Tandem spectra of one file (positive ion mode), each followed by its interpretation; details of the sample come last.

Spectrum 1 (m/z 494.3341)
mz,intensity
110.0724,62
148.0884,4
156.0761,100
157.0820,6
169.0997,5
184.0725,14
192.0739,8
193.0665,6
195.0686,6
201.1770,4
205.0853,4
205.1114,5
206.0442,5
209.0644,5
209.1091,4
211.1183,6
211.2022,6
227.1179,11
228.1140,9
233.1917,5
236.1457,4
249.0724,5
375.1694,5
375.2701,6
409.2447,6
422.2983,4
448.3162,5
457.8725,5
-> Tentatively CCCCCCCCCCCCCC(=O)NCC(=O)NC(C)C(=O)NC(Cc1cnc[nH]1)C(=O)O or a related isomer (C25H43N5O5, [M+H]+). Class: Polypeptides. RT 5.8 min.
Annotated peaks: 409.2447: C20H33N4O5+; 227.1179: C14H15N2O+; 211.1183: C9H15N4O2+; 206.0442: C10H8NO4+; 205.0853: C12H13O3+; 156.0761: C6H10N3O2+
Possible structures for C25H43N5O5 [M+H]+ (probability): CCCCCCCCCCCCCC(=O)NCC(=O)NC(C)C(=O)NC(Cc1cnc[nH]1)C(=O)O, p=0.60; other, p=0.40

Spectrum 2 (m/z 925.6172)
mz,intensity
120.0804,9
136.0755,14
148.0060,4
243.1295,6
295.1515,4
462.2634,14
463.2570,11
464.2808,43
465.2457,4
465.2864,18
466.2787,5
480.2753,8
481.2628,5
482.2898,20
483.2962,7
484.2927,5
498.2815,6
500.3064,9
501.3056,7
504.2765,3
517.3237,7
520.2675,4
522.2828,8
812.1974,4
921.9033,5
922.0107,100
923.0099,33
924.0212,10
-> Low-mass fragments fit 136.0755 C8H10NO+, 120.0804 C8H10N+. RT 5.2 min.

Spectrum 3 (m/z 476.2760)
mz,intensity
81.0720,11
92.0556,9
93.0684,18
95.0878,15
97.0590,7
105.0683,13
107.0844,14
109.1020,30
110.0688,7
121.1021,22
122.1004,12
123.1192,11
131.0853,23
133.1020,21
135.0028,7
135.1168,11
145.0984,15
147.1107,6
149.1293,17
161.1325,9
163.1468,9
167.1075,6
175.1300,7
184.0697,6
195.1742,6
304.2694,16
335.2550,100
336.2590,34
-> Tentative composition C23H43NO7P+. RT 6.0 min.

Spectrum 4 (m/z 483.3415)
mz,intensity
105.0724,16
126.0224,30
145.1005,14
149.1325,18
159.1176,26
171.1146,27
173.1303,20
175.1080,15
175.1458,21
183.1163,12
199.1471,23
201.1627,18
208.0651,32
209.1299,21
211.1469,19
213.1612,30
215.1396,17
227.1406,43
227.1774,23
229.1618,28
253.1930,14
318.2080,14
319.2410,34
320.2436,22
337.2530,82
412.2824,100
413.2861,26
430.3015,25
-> Composition C26H47N2O6+; not identified further. This scan alone may not settle the call. RT 5.0 min.

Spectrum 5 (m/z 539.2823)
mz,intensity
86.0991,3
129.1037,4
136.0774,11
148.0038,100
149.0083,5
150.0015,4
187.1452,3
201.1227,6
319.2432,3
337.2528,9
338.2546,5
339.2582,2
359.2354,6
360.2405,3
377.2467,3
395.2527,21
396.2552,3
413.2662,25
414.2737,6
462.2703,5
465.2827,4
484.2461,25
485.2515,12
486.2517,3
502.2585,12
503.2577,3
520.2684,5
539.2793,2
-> Tentatively Taurocholic acid, CC(CCC(=O)NCCS(=O)(=O)O)C1CCC2C3C(O)CC4CC(O)CCC4(C)C3CC(O)C12C or a related isomer (C26H45NO7S, [M+Na]+). The selected precursor is its M+1 isotope peak. RT 4.8 min.

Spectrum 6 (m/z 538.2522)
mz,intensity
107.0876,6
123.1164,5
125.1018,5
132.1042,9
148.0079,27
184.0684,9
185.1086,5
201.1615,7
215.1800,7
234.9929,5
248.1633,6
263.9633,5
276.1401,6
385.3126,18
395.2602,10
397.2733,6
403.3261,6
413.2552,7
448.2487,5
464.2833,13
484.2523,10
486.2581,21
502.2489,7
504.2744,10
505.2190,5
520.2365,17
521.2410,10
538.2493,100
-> Low-mass fragments fit 123.1164 C9H15+. RT 5.3 min.

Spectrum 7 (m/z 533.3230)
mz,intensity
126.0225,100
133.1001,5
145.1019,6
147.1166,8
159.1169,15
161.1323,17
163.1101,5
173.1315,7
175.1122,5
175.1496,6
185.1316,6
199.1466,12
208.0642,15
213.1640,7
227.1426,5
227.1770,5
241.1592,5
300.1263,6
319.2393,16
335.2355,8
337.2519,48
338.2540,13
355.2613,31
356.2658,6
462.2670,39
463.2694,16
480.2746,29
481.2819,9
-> Ion C26H49N2O7S+, likely [M+NH4]+ of C26H45NO7S; structure open. Class: Steroids and steroid derivatives. RT 4.4 min.
Annotated peaks: 462.2670: C26H40NO4S+; 300.1263: C14H22NO4S+; 241.1592: C17H21O+; 227.1426: C16H19O+; 213.1640: C16H21+; 208.0642: C7H14NO4S+; 185.1316: C14H17+; 175.1122: C12H15O+; 173.1315: C13H17+; 161.1323: C12H17+; 159.1169: C12H15+; 147.1166: C11H15+; 145.1019: C11H13+; 133.1001: C10H13+; 126.0225: C2H8NO3S+
Possible structures for C26H45NO7S [M+NH4]+ (probability): taurohyocholic acid, CC(CCC(=O)NCCS(=O)(=O)O)C1CCC2C3C(O)C(O)C4CC(O)CCC4(C)C3CCC12C, p=0.27; CC(CCC(=O)NCCS(=O)(=O)O)C1CCC2C3(O)CCC4CC(O)CCC4(C)C3CC(O)C12C, p=0.05; CC(CCC(=O)NCCS(=O)(=O)O)C1CCC2(O)C3C(O)CC4CC(O)CCC4(C)C3CCC12C, p=0.04; other, p=0.64

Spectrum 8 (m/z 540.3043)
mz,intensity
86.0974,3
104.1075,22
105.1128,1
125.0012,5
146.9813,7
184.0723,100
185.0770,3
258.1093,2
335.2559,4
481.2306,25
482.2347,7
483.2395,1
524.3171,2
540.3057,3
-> Tentative composition C26H48NNaO7P+. RT 6.1 min.
Annotated peaks: 540.3057: C26H48NNaO7P+ precursor; 481.2306: C23H39NaO7P+; 335.2559: C19H36NaO3+; 146.9813: C2H5NaO4P+; 104.1075: C5H14NO+

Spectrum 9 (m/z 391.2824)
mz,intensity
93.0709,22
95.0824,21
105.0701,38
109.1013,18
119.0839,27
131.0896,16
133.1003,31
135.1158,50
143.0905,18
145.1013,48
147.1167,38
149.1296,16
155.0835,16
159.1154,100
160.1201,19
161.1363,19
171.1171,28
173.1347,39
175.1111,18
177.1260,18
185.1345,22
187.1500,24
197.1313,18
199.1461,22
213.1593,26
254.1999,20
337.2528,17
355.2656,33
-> Composition C24H39O4+; not identified further. This scan alone may not settle the call. RT 5.1 min.

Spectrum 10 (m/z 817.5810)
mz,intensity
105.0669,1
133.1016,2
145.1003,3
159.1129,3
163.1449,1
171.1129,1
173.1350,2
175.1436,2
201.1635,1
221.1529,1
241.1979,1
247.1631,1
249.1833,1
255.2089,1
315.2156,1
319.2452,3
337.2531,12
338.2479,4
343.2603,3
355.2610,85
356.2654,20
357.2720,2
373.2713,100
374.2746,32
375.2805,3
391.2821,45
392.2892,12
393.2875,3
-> Composition C48H81O10+; not identified further. This scan alone may not settle the call. RT 5.2 min.

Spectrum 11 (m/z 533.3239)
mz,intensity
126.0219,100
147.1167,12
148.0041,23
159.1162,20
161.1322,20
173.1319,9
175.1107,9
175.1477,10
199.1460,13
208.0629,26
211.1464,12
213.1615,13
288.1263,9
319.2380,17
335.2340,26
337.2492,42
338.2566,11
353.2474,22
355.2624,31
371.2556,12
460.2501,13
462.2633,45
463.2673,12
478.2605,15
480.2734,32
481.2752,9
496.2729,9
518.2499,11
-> Tentatively taurohyocholic acid, CC(CCC(=O)NCCS(=O)(=O)O)C1CCC2C3C(O)C(O)C4CC(O)CCC4(C)C3CCC12C or a related isomer (C26H45NO7S, [M+NH4]+). Class: Steroids and steroid derivatives. RT 4.5 min.
Annotated peaks: 460.2501: C23H40O7S+•; 355.2624: C24H35O2+; 338.2566: C19H34N2O3+•; 337.2492: C19H33N2O3+; 319.2380: C19H31N2O2+; 288.1263: C13H22NO4S+; 175.1477: C13H19+; 175.1107: C12H15O+; 173.1319: C13H17+; 161.1322: C12H17+; 159.1162: C12H15+; 147.1167: C11H15+; 126.0219: C2H8NO3S+
Possible structures for C26H45NO7S [M+NH4]+ (probability): taurohyocholic acid, CC(CCC(=O)NCCS(=O)(=O)O)C1CCC2C3C(O)C(O)C4CC(O)CCC4(C)C3CCC12C, p=0.26; CC(CCC(=O)NCCS(=O)(=O)O)C1CCC2C3(O)CCC4CC(O)CCC4(C)C3CC(O)C12C, p=0.13; CC(CCC(=O)NCCS(=O)(=O)O)C1CCC2(O)C3C(O)CC4CC(O)CCC4(C)C3CCC12C, p=0.07; other, p=0.54

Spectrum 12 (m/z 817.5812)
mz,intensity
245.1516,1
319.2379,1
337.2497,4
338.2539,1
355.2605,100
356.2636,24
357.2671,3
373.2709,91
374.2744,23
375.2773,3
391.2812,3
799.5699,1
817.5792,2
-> Composition C48H81O10+; not identified further. This scan alone may not settle the call. RT 5.4 min.

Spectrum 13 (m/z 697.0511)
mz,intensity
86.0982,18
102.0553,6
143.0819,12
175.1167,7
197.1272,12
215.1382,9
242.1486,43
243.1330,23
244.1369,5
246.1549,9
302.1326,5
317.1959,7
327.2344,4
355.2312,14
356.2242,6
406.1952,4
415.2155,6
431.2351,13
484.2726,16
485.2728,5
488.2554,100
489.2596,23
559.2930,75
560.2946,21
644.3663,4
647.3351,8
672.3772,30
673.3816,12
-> Low-mass fragments fit 143.0819 C6H11N2O2+, 102.0553 C4H8NO2+. RT 5.5 min.

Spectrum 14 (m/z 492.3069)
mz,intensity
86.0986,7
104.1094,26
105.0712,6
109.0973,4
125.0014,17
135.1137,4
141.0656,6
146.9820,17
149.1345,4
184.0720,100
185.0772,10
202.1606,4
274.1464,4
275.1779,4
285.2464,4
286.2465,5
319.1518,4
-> Ion C24H47NO7P+, likely [M+H]+ of C24H46NO7P; structure open. Class: Glycerophospholipids. This scan alone may not settle the call. RT 5.9 min.
Annotated peaks: 184.0720: C9H12O4+•

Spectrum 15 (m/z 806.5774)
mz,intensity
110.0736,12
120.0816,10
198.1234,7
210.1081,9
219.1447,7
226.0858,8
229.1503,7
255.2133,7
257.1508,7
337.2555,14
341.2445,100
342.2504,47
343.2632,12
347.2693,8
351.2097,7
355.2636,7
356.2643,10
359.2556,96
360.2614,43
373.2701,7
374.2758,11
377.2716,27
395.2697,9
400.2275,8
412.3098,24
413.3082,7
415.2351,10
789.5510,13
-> Tentative composition C46H80NO10+. This ion alone may not settle the call. RT 5.1 min.

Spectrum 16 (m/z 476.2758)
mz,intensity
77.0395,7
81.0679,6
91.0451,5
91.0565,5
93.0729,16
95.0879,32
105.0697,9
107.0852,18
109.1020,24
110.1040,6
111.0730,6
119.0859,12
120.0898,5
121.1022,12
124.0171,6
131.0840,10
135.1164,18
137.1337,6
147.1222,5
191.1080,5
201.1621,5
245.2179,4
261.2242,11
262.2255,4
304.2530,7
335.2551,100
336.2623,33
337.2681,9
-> Tentative composition C23H43NO7P+. RT 6.0 min.

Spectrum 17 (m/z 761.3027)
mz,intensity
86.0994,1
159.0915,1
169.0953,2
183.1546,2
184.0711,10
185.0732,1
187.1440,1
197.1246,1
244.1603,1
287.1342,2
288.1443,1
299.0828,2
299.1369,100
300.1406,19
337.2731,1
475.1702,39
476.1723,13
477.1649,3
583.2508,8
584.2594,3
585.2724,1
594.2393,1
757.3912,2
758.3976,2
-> Tentatively Bilirubin glucuronide, C=CC1=C(C)C(=Cc2[nH]c(Cc3[nH]c(C=C4NC(=O)C(C)=C4C=C)c(C)c3CCC(=O)O)c(CCC(=O)OC3OC(C(=O)O)C(O)C(O)C3O)c2C)NC1=O or a related isomer (C39H44N4O12, [M+H]+). Class: Tetrapyrroles and derivatives. RT 5.7 min.
Annotated peaks: 583.2508: C27H39N2O12+; 475.1702: C23H27N2O9+; 299.1369: C14H21NO6+•; 184.0711: C7H10N3O3+
Possible structures for C39H44N4O12 [M+H]+ (probability): Bilirubin glucuronide, C=CC1=C(C)C(=Cc2[nH]c(Cc3[nH]c(C=C4NC(=O)C(C)=C4C=C)c(C)c3CCC(=O)O)c(CCC(=O)OC3OC(C(=O)O)C(O)C(O)C3O)c2C)NC1=O, p=0.23; mono(glucosyluronic acid)bilirubin, C=CC1=C(C)C(=Cc2[nH]c(Cc3[nH]c(C=C4NC(=O)C(C)=C4C=C)c(C)c3CCC(=O)OC3OC(C(=O)O)C(O)C(O)C3O)c(CCC(=O)O)c2C)NC1=O, p=0.21; C=CC1=C(C)C(=Cc2[nH]c(Cc3[nH]c(C=C4NC(=O)C(C)=C4C=C)c(C)c3CCC(=O)O)c(CCC(=O)OC3C(O)C(O)OC(C(=O)O)C3O)c2C)NC1=O, p=0.03; C=CC1=C(C)C(=Cc2[nH]c(Cc3[nH]c(C=C4NC(=O)C(C)=C4C=C)c(C)c3CCC(=O)O)c(CCC(=O)OC3C(O)OC(C(=O)O)C(O)C3O)c2C)NC1=O, p=0.03; other, p=0.50

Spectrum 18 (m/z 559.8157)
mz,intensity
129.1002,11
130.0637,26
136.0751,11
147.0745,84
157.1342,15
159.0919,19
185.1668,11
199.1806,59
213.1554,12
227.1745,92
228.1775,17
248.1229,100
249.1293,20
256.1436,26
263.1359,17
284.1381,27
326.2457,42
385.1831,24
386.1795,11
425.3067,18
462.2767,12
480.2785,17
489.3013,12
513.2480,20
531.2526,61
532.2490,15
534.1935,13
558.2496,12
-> Low-mass fragments fit 159.0919 C10H11N2+. Commonly read as 159.0919 (tryptophan immonium), though other structures fit. RT 4.4 min.

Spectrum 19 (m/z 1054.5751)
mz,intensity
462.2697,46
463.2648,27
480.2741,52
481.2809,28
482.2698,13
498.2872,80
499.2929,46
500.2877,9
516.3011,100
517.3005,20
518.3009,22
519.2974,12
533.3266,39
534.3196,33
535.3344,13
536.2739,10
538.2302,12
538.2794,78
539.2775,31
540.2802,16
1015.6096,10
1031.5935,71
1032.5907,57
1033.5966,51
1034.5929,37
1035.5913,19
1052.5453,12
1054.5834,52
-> Tentative composition C52H90N2NaO14S2+. The selected precursor is its M+1 isotope peak. RT 4.6 min.

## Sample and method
Organism: Mus musculus
Acquired on: maXis 4G
This injection: extract: methanol-water (7:3); material: duodenum; treatment: glycocholic acid gavage
Dataset: Bile acids gavage experiment
Accession: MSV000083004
